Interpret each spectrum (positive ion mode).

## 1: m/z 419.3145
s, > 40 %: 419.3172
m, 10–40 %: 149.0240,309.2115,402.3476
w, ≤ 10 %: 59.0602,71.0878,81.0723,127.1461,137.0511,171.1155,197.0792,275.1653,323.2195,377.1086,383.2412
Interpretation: Best ion formula, uncertain: C26H43O4+. Retention 193 s.

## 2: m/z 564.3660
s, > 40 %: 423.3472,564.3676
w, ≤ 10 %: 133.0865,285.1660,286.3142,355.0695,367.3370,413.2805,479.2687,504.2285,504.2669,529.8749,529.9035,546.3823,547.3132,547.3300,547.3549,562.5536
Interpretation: Best ion formula, uncertain: C28H55NO8P+. This scan alone may not settle the call. Retention 224 s.
Assigned peaks: m/z 367.3370 C27H43+ loss of CH12NO8P; m/z 423.3472 C26H47O4+ loss of C2H8NO4P; m/z 564.3676 precursor

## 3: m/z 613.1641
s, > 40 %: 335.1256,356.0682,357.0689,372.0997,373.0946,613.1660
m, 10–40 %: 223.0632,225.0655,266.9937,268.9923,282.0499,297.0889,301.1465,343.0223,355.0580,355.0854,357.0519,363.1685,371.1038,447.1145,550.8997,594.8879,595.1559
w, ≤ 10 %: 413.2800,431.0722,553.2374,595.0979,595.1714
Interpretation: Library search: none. Formula candidates: C29H29N2O13+, score 0.18. Mass differences fit H2O to 595.1559. Retention 236 s.

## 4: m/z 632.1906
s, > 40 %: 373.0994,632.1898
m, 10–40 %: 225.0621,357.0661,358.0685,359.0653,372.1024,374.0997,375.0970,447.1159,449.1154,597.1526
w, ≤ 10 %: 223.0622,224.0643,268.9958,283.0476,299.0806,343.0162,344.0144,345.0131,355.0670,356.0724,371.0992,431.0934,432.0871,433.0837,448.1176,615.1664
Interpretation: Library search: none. Formula: undetermined. Mass differences fit NH3 to 615.1664, H2O + NH3 to 597.1526. Retention 236 s.

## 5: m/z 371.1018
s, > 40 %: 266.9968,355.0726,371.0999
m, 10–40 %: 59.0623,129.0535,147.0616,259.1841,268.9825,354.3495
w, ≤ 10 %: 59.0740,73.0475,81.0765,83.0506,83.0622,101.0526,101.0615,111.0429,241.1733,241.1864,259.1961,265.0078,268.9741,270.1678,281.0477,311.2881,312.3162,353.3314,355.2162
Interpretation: Reads as siloxane background ion. Retention 238 s.

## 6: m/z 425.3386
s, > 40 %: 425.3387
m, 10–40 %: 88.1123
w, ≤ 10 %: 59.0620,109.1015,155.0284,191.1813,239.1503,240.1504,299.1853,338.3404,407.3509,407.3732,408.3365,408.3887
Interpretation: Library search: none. Formula: undetermined. Low-mass fragments fit 109.1015 C8H13+, 88.1123 C5H14N+. Retention 295 s.

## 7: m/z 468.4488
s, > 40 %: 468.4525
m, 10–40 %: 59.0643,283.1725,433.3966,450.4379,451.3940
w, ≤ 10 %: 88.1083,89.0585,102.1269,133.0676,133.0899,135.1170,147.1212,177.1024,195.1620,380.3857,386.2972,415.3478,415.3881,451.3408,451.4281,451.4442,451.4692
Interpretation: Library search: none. Formula: undetermined. Mass differences fit H2O to 450.4379. Low-mass fragments fit 135.1170 C10H15+, 102.1269 C6H16N+, 89.0585 C4H9O2+. Retention 317 s.

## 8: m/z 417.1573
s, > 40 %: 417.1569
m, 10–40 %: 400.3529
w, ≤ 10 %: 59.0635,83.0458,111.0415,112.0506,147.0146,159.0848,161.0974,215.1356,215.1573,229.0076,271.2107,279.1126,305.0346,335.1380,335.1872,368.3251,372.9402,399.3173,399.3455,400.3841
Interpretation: Composition C19H31O6P2+; not identified further. This scan alone may not settle the call. Retention 324 s.

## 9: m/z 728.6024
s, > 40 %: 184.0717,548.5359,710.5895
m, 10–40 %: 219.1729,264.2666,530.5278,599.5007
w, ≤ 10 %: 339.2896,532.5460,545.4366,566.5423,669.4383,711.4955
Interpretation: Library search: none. Formula: undetermined. Mass differences fit H2O to 710.5895, C6H12O6 to 548.5359. Retention 337 s.

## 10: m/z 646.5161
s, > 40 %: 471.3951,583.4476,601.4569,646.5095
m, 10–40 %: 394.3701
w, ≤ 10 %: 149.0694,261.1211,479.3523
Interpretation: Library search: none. Formula candidates: C36H73NO6P+, score 0.68. Top candidate: [M+H]+ of C36H72NO6P. If C36H73NO6P+: peaks explained: 601.4569 C34H66O6P+, 583.4476 C34H64O5P+, 471.3951 C28H56O3P+. Mass differences fit C2H7N to 601.4569. Retention 349 s.

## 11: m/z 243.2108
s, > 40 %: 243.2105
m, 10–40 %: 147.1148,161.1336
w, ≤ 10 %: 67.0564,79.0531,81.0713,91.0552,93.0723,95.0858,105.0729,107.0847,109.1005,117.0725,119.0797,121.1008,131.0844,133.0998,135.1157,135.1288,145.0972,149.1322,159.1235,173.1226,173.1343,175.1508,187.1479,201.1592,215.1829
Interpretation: Best ion formula, uncertain: C18H27+. This scan alone may not settle the call. Retention 364 s.

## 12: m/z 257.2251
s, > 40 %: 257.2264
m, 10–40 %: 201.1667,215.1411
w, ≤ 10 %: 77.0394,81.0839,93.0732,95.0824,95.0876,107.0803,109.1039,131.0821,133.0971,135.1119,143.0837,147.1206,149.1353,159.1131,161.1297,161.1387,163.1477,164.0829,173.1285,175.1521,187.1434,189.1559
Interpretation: Best ion formula, uncertain: C19H29+. This scan alone may not settle the call. Retention 364 s.

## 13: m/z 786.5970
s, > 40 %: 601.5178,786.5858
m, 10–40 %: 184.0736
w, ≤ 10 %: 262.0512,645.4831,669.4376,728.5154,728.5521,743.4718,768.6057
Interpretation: Best ion formula, uncertain: C44H85NO8P+. Likely class: Glycerophospholipids. Retention 368 s.
Assigned peaks: m/z 184.0736 C5H15NO4P+; m/z 601.5178 C39H69O4+ loss of C5H16NO4P; m/z 645.4831 C36H70O7P+ loss of C8H15NO

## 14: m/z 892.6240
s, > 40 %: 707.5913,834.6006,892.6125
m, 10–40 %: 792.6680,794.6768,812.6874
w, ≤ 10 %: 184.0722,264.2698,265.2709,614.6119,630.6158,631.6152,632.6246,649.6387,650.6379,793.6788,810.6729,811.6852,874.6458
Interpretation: Best ion formula, uncertain: C49H92KNO8P+. This ion alone may not settle the call. Retention 398 s.

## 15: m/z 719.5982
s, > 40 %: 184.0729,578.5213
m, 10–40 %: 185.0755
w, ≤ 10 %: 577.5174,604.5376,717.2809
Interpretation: Composition C40H84N2O6P+; not identified further. Retention 429 s.

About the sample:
Run type: pooled QC
Study: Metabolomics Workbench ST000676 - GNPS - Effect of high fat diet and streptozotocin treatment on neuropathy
